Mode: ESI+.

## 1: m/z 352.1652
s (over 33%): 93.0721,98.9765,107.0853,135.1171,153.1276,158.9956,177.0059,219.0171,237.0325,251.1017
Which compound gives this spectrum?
Fragments with one fitting formula: 135.1171 C10H15+. Observed at 4.2 min.

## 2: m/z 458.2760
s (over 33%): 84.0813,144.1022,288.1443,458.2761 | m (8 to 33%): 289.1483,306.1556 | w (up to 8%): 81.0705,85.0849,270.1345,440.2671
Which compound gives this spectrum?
Formula candidates: C23H40NO8+ (score 0.85, explains 78%). If right, neutral C23H39NO8, [M+H]+. If C23H40NO8+: peaks explained: 440.2671 C23H38NO7+, 306.1556 C13H24NO7+, 288.1443 C13H22NO6+, 270.1345 C13H20NO5+, 144.1022 C7H14NO2+, 84.0813 C5H10N+, 81.0705 C6H9+. Observed at 4.0 min.

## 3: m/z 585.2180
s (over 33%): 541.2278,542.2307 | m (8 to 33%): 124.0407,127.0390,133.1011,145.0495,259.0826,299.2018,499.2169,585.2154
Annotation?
Neutral losses: CO2 to 541.2278, C3H2O3 to 499.2169. Fragments with one fitting formula: 124.0407 C6H6NO2+. Observed at 4.6 min.

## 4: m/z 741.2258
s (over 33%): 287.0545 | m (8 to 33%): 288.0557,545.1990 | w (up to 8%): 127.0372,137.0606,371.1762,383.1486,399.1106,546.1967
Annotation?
Formula candidates: C31H42NaO19+ (score 0.28, explains 100%). Observed at 3.7 min.

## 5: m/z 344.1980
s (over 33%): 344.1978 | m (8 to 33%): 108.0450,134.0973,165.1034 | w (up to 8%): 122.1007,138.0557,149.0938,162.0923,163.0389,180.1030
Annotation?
Formula candidates: C19H26N3O3+ (score 0.76, explains 83%). If right, neutral C19H25N3O3, [M+H]+. If C19H26N3O3+: assigned ions: 180.1030 C10H14NO2+, 165.1034 C9H13N2O+, 163.0389 C9H7O3+, 162.0923 C10H12NO+, 149.0938 C5H13N2O3+, 138.0557 C7H8NO2+, 134.0973 C9H12N+, 108.0450 C6H6NO+. Observed at 3.1 min.

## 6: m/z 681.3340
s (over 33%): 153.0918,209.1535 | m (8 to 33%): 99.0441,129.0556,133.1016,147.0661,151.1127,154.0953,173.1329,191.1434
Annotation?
Fragments with one fitting formula: 173.1329 C13H17+, 133.1016 C10H13+. Observed at 3.6 min.

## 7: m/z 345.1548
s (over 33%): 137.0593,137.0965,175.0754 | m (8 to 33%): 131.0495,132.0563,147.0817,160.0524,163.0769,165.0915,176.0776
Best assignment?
Neutral losses: C6H12O6 to 165.0915. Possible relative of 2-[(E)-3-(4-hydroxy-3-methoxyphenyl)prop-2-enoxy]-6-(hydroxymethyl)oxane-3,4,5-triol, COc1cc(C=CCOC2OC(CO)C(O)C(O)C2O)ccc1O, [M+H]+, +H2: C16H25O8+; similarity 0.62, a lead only. Observed at 3.7 min.

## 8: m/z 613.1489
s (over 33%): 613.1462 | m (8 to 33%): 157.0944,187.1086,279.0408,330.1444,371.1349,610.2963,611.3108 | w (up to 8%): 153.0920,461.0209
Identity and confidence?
Not annotated. Observed at 4.0 min.

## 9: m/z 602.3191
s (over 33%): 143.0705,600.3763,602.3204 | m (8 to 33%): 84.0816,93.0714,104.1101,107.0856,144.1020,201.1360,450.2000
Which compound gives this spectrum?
Fragments with one fitting formula: 107.0856 C8H11+, 93.0714 C7H9+, 84.0816 C5H10N+. Commonly read as 84.0816 (lysine or pipecolate immonium), though other structures fit. Observed at 4.2 min.

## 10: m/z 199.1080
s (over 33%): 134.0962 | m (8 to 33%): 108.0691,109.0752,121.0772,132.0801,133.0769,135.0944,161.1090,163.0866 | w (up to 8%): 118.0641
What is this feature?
Composition C9H15N2O3+; not identified further. This scan alone may not settle the call. Observed at 0.6 min.

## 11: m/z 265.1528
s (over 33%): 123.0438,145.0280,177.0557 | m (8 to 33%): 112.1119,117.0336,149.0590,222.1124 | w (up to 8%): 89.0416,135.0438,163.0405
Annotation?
Fragments with one fitting formula: 112.1119 C7H14N+. Observed at 1.8 min.

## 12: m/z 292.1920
s (over 33%): 93.0704 [C7H9+ (loss of C10H17NO3)],110.0967 [C7H12N+ (loss of C10H14O3)],135.0810 [C9H11O+ (loss of C8H15NO2)],292.1919 [precursor] | m (8 to 33%): 91.0553 [C7H7+],95.0506 [C6H7O+ (loss of C11H19NO2)],105.0451,119.0869 [C9H11+ (loss of C8H15NO3)],147.0828 | w (up to 8%): 137.0938
What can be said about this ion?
Likely formula C17H25NO3 ([M+H]+, ion C17H26NO3+). Observed at 3.9 min.

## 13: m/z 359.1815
s (over 33%): 134.0966 [C9H12N+],323.1618 [C16H23N2O5+ (loss of 2 H2O)] | m (8 to 33%): 120.0813 [C8H10N+],135.1003,162.0926 [C10H12NO+ (loss of C6H15NO6)],191.1190 [C11H15N2O+ (loss of C5H12O6)],216.1244 [C10H18NO4+ (loss of C6H9NO3)],257.1300 [C15H17N2O2+ (loss of CH10O5)],305.1506 [C16H21N2O4+ (loss of 3 H2O)] | w (up to 8%): 150.0926 [C9H12NO+]
What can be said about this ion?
Likely formula C16H26N2O7 ([M+H]+, ion C16H27N2O7+). Observed at 0.6 min.
Candidates for C16H26N2O7 [M+H]+, with the chance of each: O=Cc1ccc(CO)n1CCCCNCC(=O)C(O)C(O)C(O)CO (in silico): 0.15 | not listed: 0.85

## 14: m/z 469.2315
s (over 33%): 177.0557 [C10H9O3+],307.1786 [C15H23N4O3+ (loss of C6H10O5)],469.2321 [precursor] | m (8 to 33%): 178.0569,290.1495 [C15H20N3O3+ (loss of C6H13NO5)],308.1813 | w (up to 8%): 145.0267,247.1449 [C14H19N2O2+],248.1265,332.1584
Annotation?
Likely formula C21H32N4O8 ([M+H]+, ion C21H33N4O8+). Observed at 2.9 min.

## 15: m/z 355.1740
s (over 33%): 355.1739 [precursor] | m (8 to 33%): 163.0385 | w (up to 8%): 134.0941,135.0456 [C8H7O2+],145.0279 [C9H5O2+],161.1086,201.0353,203.0500,219.0204,287.0585
Which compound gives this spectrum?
Tentative composition C16H28NaO7+. The call may need more than this one scan. Observed at 4.1 min.

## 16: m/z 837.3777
s (over 33%): 145.0502 [C6H9O4+],153.1277 [C10H17O+],383.1719 [C19H27O8+] | m (8 to 33%): 127.0393 [C6H7O3+],135.1169 [C10H15+],231.0512 [C9H11O7+],249.0611 [C9H13O8+],261.1489 [C16H21O3+],365.1613 [C19H25O7+],401.1818 [C19H29O9+]
What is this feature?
Tentative composition C38H61O20+. Observed at 4.4 min.

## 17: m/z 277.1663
s (over 33%): 147.0452 [C9H7O2+ (loss of C5H14N4)] | m (8 to 33%): 92.0484,108.0468,119.0500 [C8H7O+ (loss of C6H14N4O)],124.0878 [C6H10N3+ (loss of C8H11NO2)],148.0448,204.0424 | w (up to 8%): 156.0153,177.0095,277.1676 [precursor]
Which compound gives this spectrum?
Tentatively Coumaroyl agmatine, NC(N)=NCCCCNC(=O)C=Cc1ccc(O)cc1 (C14H20N4O2, [M+H]+). Likely class: Cinnamic acids and derivatives. Observed at 2.9 min.
Candidates for C14H20N4O2 [M+H]+, with the chance of each: Coumaroyl agmatine, NC(N)=NCCCCNC(=O)C=Cc1ccc(O)cc1: 0.67 | not listed: 0.33

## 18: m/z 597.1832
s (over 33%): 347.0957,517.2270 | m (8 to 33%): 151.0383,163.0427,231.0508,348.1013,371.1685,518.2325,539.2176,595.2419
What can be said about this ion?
Neutral losses: SO3 to 517.2270. Observed at 4.0 min.

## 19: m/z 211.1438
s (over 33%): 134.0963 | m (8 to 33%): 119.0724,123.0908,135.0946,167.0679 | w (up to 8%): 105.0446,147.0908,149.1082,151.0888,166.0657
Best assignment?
Formula candidates: C11H19N2O2+ (score 0.27, explains 57%). Observed at 0.8 min.

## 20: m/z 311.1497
s (over 33%): 119.0858 [C9H11+ (loss of C7H12O6)],133.1007 [C10H13+ (loss of C6H10O6)] | m (8 to 33%): 105.0699 [C8H9+],109.1014 [C8H13+],121.1025 [C9H13+ (loss of C7H10O6)],134.1059,135.1163 [C10H15+ (loss of C6H8O6)],143.0854 [C11H11+ (loss of C5H12O6)],145.1010 [C11H13+ (loss of C5H10O6)],161.0959 [C11H13O+ (loss of C5H10O5)]
What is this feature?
Likely formula C16H22O6 ([M+H]+, ion C16H23O6+). Observed at 3.6 min.

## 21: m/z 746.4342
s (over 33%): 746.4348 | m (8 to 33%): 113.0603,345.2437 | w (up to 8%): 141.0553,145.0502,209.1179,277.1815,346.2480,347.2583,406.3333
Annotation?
Unassigned. Observed at 4.5 min.

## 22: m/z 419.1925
s (over 33%): 85.0294 [C4H5O2+],127.0392 [C6H7O3+],135.1172 [C10H15+],145.0499 [C6H9O4+],153.1280 [C10H17O+],159.0295 [C6H7O5+] | m (8 to 33%): 97.0288 [C5H5O2+],105.0184 [C3H5O4+],109.0291 [C6H5O2+],231.0510 [C9H11O7+ (loss of C10H20O3)]
What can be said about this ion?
Likely formula C19H30O10 ([M+H]+, ion C19H31O10+). Observed at 4.3 min.
Candidates for C19H30O10 [M+H]+, with the chance of each: CC(C)C1=CC(OC2OC(COC(=O)CC(=O)O)C(O)C(O)C2O)C(C)(O)CC1: 0.13 | CC(C)C1=C(OC2OC(COC(=O)CC(=O)O)C(O)C(O)C2O)CC(C)(O)CC1: 0.05 | not listed: 0.82

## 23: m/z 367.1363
s (over 33%): 367.1371 [precursor] | w (up to 8%): 185.0481,205.0833 [C10H14NaO3+ (loss of C6H10O5)]
Which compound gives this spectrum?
Likely formula C16H24O8 ([M+Na]+, ion C16H24NaO8+). Observed at 2.7 min.
Candidates for C16H24O8 [M+Na]+, with the chance of each: Dihydroconiferin, COc1cc(CCCO)ccc1OC1OC(CO)C(O)C(O)C1O: 0.14 | not listed: 0.86

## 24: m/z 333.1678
s (over 33%): 245.0927 [C13H13N2O3+ (loss of C2H8N4)],259.1196 [C13H15N4O2+ (loss of C2H6N2O)],291.1455 [C14H19N4O3+ (loss of CH2N2)],302.1254 [C14H16N5O3+ (loss of CH5N)] | m (8 to 33%): 260.1206,284.1146 [C14H14N5O2+ (loss of CH7NO)],292.1488,333.1673 [precursor] | w (up to 8%): 132.0447 [C8H6NO+],164.0710 [C9H10NO2+ (loss of C6H11N5O)]
Annotation?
Likely formula C15H20N6O3 ([M+H]+, ion C15H21N6O3+). Observed at 3.6 min.

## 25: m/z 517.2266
s (over 33%): 517.2276 [precursor] | m (8 to 33%): 271.0619 [C15H11O5+] | w (up to 8%): 97.0293 [C5H5O2+],135.1181 [C10H15+],272.0644,355.1720 [C16H28NaO7+ (loss of C6H10O5)],356.1790,363.0939,365.1067,441.1758
Which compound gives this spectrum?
Likely formula C22H38O12 ([M+Na]+, ion C22H38NaO12+). This scan alone may not settle the call. Observed at 4.2 min.

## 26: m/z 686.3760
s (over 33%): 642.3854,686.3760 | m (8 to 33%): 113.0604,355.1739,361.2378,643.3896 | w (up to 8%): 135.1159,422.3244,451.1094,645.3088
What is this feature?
Neutral losses: CO2 to 642.3854. Observed at 4.3 min.

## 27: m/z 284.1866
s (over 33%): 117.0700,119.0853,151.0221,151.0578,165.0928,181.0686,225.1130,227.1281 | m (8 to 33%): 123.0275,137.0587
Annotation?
Tentative composition C15H26NO4+. Observed at 3.6 min.

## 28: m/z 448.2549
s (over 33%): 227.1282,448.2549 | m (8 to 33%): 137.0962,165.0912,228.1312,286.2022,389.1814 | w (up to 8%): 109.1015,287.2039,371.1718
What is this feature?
Neutral losses: C3H9N to 389.1814, C6H10O5 to 286.2022. Fragments with one fitting formula: 109.1015 C8H13+. Observed at 3.2 min.

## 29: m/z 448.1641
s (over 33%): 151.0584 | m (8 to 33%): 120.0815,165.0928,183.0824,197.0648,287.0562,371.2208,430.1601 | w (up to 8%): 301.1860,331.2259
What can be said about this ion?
Fragments with one fitting formula: 165.0928 C10H13O2+, 120.0815 C8H10N+. Observed at 3.9 min.

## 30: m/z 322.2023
s (over 33%): 112.0769 [C6H10NO+],140.1075 [C8H14NO+ (loss of C10H14O3)],322.2036 [precursor] | m (8 to 33%): 96.0821 [C6H10N+],127.0399 [C6H7O3+ (loss of C12H21NO)] | w (up to 8%): 85.0276 [C4H5O2+],119.0863 [C9H11+],135.0819 [C9H11O+ (loss of C9H17NO3)],141.1088,145.0513 [C6H9O4+ (loss of C12H19N)]
What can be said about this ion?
Tentative composition C18H28NO4+. Observed at 3.8 min.

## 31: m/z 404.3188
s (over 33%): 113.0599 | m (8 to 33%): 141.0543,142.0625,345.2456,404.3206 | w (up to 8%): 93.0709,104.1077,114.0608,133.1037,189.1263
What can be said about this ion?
Neutral losses: C3H9N to 345.2456. Formula candidates: C25H42NO3+ (score 0.64, explains 77%); C22H46NO3S+ (score 0.12, explains 77%). If right, neutral C25H41NO3, [M+H]+. If C25H42NO3+: fragments: 345.2456 C22H33O3+, 141.0543 C7H9O3+, 113.0599 C6H9O2+, 104.1077 C5H14NO+, 93.0709 C7H9+. Observed at 4.5 min.

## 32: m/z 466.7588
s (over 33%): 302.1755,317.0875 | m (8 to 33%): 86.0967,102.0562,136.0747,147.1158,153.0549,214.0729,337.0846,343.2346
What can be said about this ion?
Fragments with one fitting formula: 102.0562 C4H8NO2+, 86.0967 C5H12N+. Commonly read as 86.0967 (leucine or isoleucine immonium), though other structures fit. Observed at 3.3 min.

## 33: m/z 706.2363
s (over 33%): 287.0559 [C15H11O6+],706.2365 [precursor] | m (8 to 33%): 84.0814 [C5H10N+],144.1024 [C7H14NO2+],288.0598,288.1412 [C20H18NO+],420.1893 [C18H30NO10+] | w (up to 8%): 270.1348 [C13H20NO5+],402.1779 [C18H28NO9+],421.1938
What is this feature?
Likely formula C33H39NO16 ([M+H]+, ion C33H40NO16+). Likely class: Flavonoids. Observed at 3.8 min.

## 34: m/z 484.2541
s (over 33%): 124.1122 [C8H14N+],322.2009 [C18H28NO4+ (loss of C6H10O5)],484.2539 [precursor] | m (8 to 33%): 481.2571,482.2400 | w (up to 8%): 93.0708 [C7H9+],125.1166,136.0747,323.2066,482.1916
What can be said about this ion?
Likely formula C24H37NO9 ([M+H]+, ion C24H38NO9+). Observed at 3.6 min.

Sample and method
Source given for the study: food metagenome
Instrument: maXis
Preparation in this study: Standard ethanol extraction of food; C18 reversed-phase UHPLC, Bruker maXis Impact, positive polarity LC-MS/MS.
Material: Pepper_hot_chili_raw
Extract: ethanol
Method: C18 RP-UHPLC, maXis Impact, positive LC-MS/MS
Title: GFOP - Food - Plate13 complex
MassIVE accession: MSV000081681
